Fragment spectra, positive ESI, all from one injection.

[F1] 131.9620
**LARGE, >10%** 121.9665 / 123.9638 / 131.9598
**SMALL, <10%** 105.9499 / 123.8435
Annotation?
Likely inorganic or metal-containing ion. This scan alone may not settle the call. (p = 0.78). Retention time: 873 s.

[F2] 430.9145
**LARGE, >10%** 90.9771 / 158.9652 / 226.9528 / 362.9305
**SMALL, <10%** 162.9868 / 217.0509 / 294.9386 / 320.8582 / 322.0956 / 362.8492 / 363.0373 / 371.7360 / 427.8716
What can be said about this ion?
Likely inorganic or metal-containing ion. (p = 0.80). Retention time: 876 s.

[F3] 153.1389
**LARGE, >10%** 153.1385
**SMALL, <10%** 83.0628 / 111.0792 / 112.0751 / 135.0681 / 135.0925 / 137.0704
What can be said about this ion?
Best ion formula, uncertain: C9H17N2+. This scan alone may not settle the call. Retention time: 876 s.

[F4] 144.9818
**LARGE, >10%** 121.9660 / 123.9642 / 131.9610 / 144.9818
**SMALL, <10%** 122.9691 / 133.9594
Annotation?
Likely inorganic or metal-containing ion. (p = 0.80). Retention time: 876 s.

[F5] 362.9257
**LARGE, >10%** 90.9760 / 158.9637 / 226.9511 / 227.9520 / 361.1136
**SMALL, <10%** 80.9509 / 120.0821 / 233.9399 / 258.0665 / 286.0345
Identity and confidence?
Likely inorganic or metal-containing ion. (p = 0.80). Retention time: 877 s.

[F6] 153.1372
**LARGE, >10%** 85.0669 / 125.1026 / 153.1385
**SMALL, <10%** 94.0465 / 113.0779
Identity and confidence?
Best ion formula, uncertain: C9H17N2+. This scan alone may not settle the call. Retention time: 878 s.

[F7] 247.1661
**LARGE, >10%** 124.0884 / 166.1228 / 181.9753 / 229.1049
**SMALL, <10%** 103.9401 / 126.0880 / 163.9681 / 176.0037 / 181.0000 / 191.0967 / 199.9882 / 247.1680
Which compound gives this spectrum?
The ion is C12H19N6+. This scan alone may not settle the call. Retention time: 879 s.

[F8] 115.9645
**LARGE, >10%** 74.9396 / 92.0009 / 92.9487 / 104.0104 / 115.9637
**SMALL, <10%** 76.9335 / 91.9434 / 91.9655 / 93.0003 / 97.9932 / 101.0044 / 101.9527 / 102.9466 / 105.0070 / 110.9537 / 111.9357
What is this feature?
Likely inorganic or metal-containing ion. (p = 0.80). Retention time: 881 s.

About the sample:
Sample origin: Citrus sinensis
Instrument: maXis 4G
Sample metadata: material: leaf; extract: ethanol (100%)
Dataset: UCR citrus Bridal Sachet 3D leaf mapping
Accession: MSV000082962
